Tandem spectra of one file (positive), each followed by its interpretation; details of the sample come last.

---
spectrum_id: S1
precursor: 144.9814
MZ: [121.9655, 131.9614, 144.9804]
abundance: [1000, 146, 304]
Reads as inorganic or metal-containing ion. Observed at 9.9 min.

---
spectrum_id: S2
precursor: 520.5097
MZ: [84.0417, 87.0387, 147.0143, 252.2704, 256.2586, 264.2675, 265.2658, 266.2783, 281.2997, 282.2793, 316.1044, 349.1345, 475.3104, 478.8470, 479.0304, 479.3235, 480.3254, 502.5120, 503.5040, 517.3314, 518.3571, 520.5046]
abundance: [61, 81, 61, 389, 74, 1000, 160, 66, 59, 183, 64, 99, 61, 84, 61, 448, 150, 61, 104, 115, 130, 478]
Composition C34H66NO2+; not identified further. Observed at 9.9 min.

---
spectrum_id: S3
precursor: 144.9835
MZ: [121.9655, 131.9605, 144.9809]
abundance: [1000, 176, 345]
Tentative composition C5H2N2NaS+. A better scan would help confirm this. Much of the strong signal is not assigned to this ion. Observed at 9.9 min.

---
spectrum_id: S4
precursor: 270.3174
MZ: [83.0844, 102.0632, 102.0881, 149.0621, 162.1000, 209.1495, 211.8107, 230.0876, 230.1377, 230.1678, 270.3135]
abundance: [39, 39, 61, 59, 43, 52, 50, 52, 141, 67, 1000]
Tentative composition C18H40N+. A better scan would help confirm this. Observed at 9.8 min.

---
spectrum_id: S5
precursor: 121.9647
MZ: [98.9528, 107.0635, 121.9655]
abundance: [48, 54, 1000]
Reads as inorganic or metal-containing ion. A better scan would help confirm this. Observed at 9.8 min.

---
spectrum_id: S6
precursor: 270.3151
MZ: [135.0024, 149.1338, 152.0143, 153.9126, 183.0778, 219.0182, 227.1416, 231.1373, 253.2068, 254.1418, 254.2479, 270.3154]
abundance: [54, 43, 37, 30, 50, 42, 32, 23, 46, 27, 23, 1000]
Tentative composition C18H40N+. Observed at 9.8 min.

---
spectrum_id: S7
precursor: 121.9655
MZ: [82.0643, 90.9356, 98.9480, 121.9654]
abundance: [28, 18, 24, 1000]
Reads as inorganic or metal-containing ion. Observed at 9.9 min.

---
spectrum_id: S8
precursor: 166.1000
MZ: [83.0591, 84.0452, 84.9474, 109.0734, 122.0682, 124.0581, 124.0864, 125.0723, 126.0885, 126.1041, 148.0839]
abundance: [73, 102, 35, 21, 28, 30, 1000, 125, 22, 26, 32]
By mass alone: 84.0452 C4H6NO+. Observed at 9.7 min.

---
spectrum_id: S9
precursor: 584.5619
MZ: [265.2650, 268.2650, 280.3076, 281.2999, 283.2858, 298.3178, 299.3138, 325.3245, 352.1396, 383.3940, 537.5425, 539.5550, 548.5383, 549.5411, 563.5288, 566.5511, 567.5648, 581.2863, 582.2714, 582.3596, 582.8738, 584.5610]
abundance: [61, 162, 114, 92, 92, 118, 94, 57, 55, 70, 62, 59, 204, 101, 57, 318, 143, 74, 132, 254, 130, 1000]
Tentatively the lipid Cer 36:0;O3 (C36H73NO4, [M+H]+). Observed at 10.0 min.

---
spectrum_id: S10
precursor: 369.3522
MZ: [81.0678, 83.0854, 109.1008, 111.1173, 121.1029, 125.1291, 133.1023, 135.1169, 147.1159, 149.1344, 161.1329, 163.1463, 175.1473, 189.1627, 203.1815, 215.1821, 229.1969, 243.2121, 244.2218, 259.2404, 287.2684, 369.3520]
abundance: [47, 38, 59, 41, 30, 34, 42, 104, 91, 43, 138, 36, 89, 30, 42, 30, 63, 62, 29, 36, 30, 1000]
Tentatively Cholesterol, CC(C)CCCC(C)C1CCC2C3CC=C4CC(O)CCC4(C)C3CCC12C (C27H46O, [M+H-H2O]+). Observed at 9.7 min.

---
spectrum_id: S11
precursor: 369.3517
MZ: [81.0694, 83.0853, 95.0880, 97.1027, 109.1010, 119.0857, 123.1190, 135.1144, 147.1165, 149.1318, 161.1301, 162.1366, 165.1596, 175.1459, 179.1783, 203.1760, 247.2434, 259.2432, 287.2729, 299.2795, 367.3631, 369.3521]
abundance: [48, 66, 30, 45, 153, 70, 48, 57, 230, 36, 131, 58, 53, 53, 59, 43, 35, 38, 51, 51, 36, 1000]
Tentatively Cholesterol, CC(C)CCCC(C)C1CCC2C3CC=C4CC(O)CCC4(C)C3CCC12C or a related isomer (C27H46O, [M+H-H2O]+). Observed at 9.7 min.

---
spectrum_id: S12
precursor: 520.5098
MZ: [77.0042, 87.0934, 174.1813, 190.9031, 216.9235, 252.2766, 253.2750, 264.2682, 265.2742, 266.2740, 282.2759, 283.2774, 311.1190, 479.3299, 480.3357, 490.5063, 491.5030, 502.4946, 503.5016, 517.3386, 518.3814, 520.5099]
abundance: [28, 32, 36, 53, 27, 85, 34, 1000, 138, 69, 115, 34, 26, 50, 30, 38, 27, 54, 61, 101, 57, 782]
annotation: [null, null, null, null, null, null, null, "C18H34N+", null, null, null, null, null, null, null, null, null, "C34H64NO+ loss of H2O", null, null, null, "precursor"]
Composition C34H66NO2+; not identified further. Likely class: Sphingolipids. A better scan would help confirm this. Observed at 10.0 min.

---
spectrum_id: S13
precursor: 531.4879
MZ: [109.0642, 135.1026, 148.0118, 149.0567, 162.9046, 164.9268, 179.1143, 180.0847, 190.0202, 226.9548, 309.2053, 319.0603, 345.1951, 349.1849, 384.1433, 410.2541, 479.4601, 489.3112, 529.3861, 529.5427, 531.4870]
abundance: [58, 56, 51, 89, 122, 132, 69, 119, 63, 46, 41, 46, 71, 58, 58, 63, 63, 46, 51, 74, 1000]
Tentative composition C32H64N2NaO2+. Another ion of the same compound would help confirm this. Observed at 9.7 min.

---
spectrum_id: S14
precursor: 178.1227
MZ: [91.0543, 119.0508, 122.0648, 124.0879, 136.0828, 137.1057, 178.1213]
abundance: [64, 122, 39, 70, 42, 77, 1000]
Composition C11H16NO+; not identified further. A better scan would help confirm this. Observed at 9.7 min.

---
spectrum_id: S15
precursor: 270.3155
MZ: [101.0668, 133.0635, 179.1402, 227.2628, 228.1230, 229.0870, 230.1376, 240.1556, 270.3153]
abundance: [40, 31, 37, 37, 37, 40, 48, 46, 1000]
Tentative composition C18H40N+. Observed at 9.8 min.

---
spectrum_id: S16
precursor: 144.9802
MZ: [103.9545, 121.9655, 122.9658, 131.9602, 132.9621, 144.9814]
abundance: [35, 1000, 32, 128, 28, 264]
Reads as inorganic or metal-containing ion. Observed at 9.7 min.

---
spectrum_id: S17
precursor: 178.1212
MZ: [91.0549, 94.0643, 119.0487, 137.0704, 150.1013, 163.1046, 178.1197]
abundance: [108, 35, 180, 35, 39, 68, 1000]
Tentative composition C9H17NNaO+. A better scan would help confirm this. Observed at 9.7 min.

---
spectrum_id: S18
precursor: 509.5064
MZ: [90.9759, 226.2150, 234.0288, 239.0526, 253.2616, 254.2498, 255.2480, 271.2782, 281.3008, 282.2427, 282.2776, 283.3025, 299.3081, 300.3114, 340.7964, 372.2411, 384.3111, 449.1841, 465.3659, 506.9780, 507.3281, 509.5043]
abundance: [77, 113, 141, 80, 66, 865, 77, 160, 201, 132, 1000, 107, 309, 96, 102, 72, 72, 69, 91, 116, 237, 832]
Tentative composition C32H65N2O2+. A better scan would help confirm this. Observed at 9.8 min.

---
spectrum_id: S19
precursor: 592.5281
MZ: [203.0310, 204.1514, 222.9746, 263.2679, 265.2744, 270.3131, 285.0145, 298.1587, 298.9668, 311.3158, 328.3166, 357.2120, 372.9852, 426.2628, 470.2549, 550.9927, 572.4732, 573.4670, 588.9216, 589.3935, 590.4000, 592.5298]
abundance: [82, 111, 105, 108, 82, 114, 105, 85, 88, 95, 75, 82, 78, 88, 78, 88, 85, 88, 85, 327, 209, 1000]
Tentative composition C37H70NO4+. A better scan would help confirm this. Observed at 9.6 min.

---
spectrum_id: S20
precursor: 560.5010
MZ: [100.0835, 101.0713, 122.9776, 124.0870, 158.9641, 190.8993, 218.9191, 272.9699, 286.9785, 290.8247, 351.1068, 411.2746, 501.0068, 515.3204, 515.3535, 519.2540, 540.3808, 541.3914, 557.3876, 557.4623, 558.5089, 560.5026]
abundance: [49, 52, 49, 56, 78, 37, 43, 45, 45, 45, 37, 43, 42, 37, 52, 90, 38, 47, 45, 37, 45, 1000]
Tentative composition C36H66NO3+. A better scan would help confirm this. Observed at 9.9 min.

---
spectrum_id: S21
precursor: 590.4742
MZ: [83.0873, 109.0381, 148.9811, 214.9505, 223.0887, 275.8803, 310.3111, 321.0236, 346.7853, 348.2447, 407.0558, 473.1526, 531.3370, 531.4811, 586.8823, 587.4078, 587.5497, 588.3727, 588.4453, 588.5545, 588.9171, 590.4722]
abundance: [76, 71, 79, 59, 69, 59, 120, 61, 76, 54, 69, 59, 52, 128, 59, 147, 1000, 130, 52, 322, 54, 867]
Tentative composition C34H65NNaO5+. Another ion of the same compound would help confirm this. Observed at 9.8 min.

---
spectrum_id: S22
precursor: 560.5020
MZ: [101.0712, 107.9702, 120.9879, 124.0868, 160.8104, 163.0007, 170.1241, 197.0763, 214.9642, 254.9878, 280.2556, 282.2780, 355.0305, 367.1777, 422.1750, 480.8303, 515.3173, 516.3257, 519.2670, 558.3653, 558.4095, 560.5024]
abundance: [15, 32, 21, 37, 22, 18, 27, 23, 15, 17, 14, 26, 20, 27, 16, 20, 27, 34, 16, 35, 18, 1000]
Tentative composition C36H66NO3+. A better scan would help confirm this. Observed at 10.0 min.

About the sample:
Species: Homo sapiens
MS platform: maXis impact HD
Material: stool (fecal swab)
Extract: 90% ethanol-water
Method: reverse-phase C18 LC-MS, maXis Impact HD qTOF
Study: American Gut Phase 1 - Metabolomics
